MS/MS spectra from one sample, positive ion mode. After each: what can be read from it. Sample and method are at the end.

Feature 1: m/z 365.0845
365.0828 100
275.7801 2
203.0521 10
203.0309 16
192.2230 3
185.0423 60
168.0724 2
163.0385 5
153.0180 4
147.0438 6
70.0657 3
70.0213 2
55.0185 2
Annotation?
[M+Na]+ of C15H18O9; a weak lead is Caffeic acid hexoside, O=C(C=Cc1ccc(O)c(O)c1)OC1OC(CO)C(O)C(O)C1O or something close to it. Confidence 0.68. Energy setting: 27.5.
Structure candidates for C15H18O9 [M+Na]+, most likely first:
- Caffeic acid hexoside, O=C(C=Cc1ccc(O)c(O)c1)OC1OC(CO)C(O)C(O)C1O (31%)
- Glucocaffeic acid, O=C(O)C=Cc1ccc(OC2OC(CO)C(O)C(O)C2O)c(O)c1 (6%)
- Caffeic acid 3-glucoside, O=C(O)C=Cc1ccc(O)c(OC2OC(CO)C(O)C(O)C2O)c1 (5%)
- O=C(O)C(=Cc1ccc(O)cc1)OC1OC(CO)C(O)C(O)C1O (4%)
- none of these (54%)
Peaks:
- 55.0185: C3H3O+
- 147.0438: C9H7O2+
- 153.0180: C7H5O4+
- 163.0385: C9H7O3+
- 185.0423: C6H10NaO5+
- 203.0309: C9H8NaO4+
- 203.0521: C6H12NaO6+
- 365.0828: precursor

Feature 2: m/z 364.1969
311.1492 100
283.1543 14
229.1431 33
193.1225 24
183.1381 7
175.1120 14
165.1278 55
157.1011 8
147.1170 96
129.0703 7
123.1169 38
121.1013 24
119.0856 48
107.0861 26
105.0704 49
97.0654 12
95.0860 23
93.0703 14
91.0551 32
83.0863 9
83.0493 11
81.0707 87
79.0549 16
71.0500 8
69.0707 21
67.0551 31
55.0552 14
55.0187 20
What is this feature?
Tentative composition C16H30NO8+. Confidence 0.60. Energy setting: 27.5.
Peaks:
- 55.0187: C3H3O+
- 55.0552: C4H7+
- 67.0551: C5H7+
- 69.0707: C5H9+
- 71.0500: C4H7O+
- 79.0549: C6H7+
- 81.0707: C6H9+
- 83.0493: C5H7O+
- 83.0863: C6H11+
- 91.0551: C7H7+
- 93.0703: C7H9+
- 95.0860: C7H11+
- 97.0654: C6H9O+
- 105.0704: C8H9+
- 107.0861: C8H11+
- 119.0856: C9H11+
- 121.1013: C9H13+
- 123.1169: C9H15+
- 129.0703: C10H9+
- 147.1170: C11H15+
- 157.1011: C12H13+
- 165.1278: C11H17O+
- 175.1120: C12H15O+
- 183.1381: C11H19O2+
- 193.1225: C12H17O2+
- 229.1431: C12H21O4+
- 283.1543: C15H23O5+ loss of CH7NO3
- 311.1492: C16H23O6+ loss of 2 H2O + NH3

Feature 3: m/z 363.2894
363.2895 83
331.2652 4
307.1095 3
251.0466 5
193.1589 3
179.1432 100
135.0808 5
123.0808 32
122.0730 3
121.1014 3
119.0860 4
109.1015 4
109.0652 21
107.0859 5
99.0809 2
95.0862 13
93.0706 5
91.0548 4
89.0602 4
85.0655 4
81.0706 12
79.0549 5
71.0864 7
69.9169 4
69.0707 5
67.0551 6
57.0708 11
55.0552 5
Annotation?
[M+H]+ of C23H38O3; a weak lead is methyl 11-(3,4-dimethyl-5-pentylfuran-2-yl)undec-10-enoate, CCCCCc1oc(C=CCCCCCCCCC(=O)OC)c(C)c1C or something close to it. Confidence 0.57. Energy setting: 27.5.
Structure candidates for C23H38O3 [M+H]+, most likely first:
- methyl 11-(3,4-dimethyl-5-pentylfuran-2-yl)undec-10-enoate, CCCCCc1oc(C=CCCCCCCCCC(=O)OC)c(C)c1C (57%)
- none of these (43%)
Peaks:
- 55.0552: C4H7+
- 57.0708: C4H9+
- 67.0551: C5H7+
- 69.0707: C5H9+
- 71.0864: C5H11+
- 79.0549: C6H7+
- 81.0706: C6H9+
- 93.0706: C7H9+
- 95.0862: C7H11+
- 107.0859: C8H11+
- 109.0652: C7H9O+
- 119.0860: C9H11+
- 123.0808: C8H11O+
- 135.0808: C9H11O+
- 179.1432: C12H19O+
- 363.2895: precursor

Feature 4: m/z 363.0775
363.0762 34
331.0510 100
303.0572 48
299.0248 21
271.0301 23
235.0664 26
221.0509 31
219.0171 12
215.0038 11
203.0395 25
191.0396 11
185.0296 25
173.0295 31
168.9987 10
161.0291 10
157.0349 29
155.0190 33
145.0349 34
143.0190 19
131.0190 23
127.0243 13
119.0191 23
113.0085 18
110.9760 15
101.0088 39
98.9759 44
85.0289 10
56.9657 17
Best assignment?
Losses from the precursor: CH4O to 331.0510, C2H4O2 to 303.0572. Low-mass fragments fit 85.0289 C4H5O2+. No confident formula. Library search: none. Energy setting: 27.5.

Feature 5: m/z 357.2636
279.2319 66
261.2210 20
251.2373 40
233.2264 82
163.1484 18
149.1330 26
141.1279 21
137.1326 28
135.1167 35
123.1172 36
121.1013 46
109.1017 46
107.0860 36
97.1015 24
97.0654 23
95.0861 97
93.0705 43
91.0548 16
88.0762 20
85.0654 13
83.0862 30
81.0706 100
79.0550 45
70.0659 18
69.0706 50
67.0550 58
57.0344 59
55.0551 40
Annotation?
Low-mass fragments fit 163.1484 C12H19+, 149.1330 C11H17+, 141.1279 C9H17O+, 137.1326 C10H17+, 135.1167 C10H15+, 123.1172 C9H15+, 121.1013 C9H13+, 109.1017 C8H13+, 107.0860 C8H11+, 97.1015 C7H13+, 97.0654 C6H9O+, 95.0861 C7H11+, 93.0705 C7H9+, 91.0548 C7H7+, 88.0762 C4H10NO+, 85.0654 C5H9O+, 83.0862 C6H11+, 81.0706 C6H9+. No confident formula. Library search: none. Energy setting: 27.5.

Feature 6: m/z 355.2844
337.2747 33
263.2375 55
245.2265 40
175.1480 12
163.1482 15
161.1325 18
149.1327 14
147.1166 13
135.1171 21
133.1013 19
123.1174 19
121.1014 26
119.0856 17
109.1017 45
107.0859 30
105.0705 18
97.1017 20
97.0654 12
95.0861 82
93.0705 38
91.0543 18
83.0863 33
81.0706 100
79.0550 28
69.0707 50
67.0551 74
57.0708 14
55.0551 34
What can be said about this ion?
C21H39O4+; most likely C21H38O4 as [M+H]+. No structure assigned. Confidence 0.97. Energy setting: 27.5.
Peaks:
- 55.0551: C4H7+
- 57.0708: C4H9+
- 67.0551: C5H7+
- 69.0707: C5H9+
- 79.0550: C6H7+
- 81.0706: C6H9+
- 83.0863: C6H11+
- 91.0543: C7H7+
- 93.0705: C7H9+
- 95.0861: C7H11+
- 97.0654: C6H9O+
- 97.1017: C7H13+
- 105.0705: C8H9+
- 107.0859: C8H11+
- 109.1017: C8H13+
- 119.0856: C9H11+
- 121.1014: C9H13+
- 123.1174: C9H15+
- 133.1013: C10H13+
- 135.1171: C10H15+
- 147.1166: C11H15+
- 149.1327: C11H17+
- 161.1325: C12H17+
- 163.1482: C12H19+
- 175.1480: C13H19+
- 245.2265: C18H29+
- 263.2375: C18H31O+ loss of C3H8O3
- 337.2747: C21H37O3+ loss of H2O

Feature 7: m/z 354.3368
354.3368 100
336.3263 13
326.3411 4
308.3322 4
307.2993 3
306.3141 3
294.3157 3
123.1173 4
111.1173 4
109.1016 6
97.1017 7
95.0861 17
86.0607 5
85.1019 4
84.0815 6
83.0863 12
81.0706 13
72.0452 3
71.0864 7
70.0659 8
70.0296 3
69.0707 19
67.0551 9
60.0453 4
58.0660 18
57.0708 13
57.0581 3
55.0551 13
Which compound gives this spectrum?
C22H44NO2+; most likely C22H43NO2 as [M+H]+. No structure assigned. Confidence 0.75. Energy setting: 27.5.
Peaks:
- 55.0551: C4H7+
- 57.0708: C4H9+
- 58.0660: C3H8N+
- 60.0453: C2H6NO+
- 67.0551: C5H7+
- 69.0707: C5H9+
- 70.0296: C3H4NO+
- 70.0659: C4H8N+
- 71.0864: C5H11+
- 72.0452: C3H6NO+
- 81.0706: C6H9+
- 83.0863: C6H11+
- 84.0815: C5H10N+
- 85.1019: C6H13+
- 86.0607: C4H8NO+
- 95.0861: C7H11+
- 97.1017: C7H13+
- 109.1016: C8H13+
- 111.1173: C8H15+
- 123.1173: C9H15+
- 294.3157: C20H40N+ loss of C2H4O2
- 307.2993: C21H39O+ loss of CH5NO
- 308.3322: C21H42N+ loss of CH2O2
- 336.3263: C22H42NO+ loss of H2O
- 354.3368: precursor

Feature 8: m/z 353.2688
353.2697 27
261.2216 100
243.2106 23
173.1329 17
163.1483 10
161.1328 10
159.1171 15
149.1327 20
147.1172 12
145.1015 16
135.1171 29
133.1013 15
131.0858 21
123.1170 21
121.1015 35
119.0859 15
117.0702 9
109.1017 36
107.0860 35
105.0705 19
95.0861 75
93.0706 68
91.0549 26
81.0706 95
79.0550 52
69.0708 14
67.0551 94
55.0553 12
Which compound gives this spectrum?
Tentatively the lipid MG 18:3 (C21H36O4, [M+H]+). Confidence 0.57. Energy setting: 27.5.
Peaks:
- 55.0553: C4H7+
- 67.0551: C5H7+
- 69.0708: C5H9+
- 79.0550: C6H7+
- 81.0706: C6H9+
- 91.0549: C7H7+
- 93.0706: C7H9+
- 95.0861: C7H11+
- 105.0705: C8H9+
- 107.0860: C8H11+
- 109.1017: C8H13+
- 117.0702: C9H9+
- 119.0859: C9H11+
- 121.1015: C9H13+
- 123.1170: C9H15+
- 131.0858: C10H11+
- 133.1013: C10H13+
- 135.1171: C10H15+
- 145.1015: C11H13+
- 147.1172: C11H15+
- 149.1327: C11H17+
- 159.1171: C12H15+
- 161.1328: C12H17+
- 163.1483: C12H19+
- 173.1329: C13H17+
- 243.2106: C18H27+
- 261.2216: C18H29O+ loss of C3H8O3
- 353.2697: precursor

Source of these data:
Study organism: Rosa multiflora
MS platform: Q Exactive
Study: Reference metabolome of Rosa multiflora, several tissues, redundant spectra removed
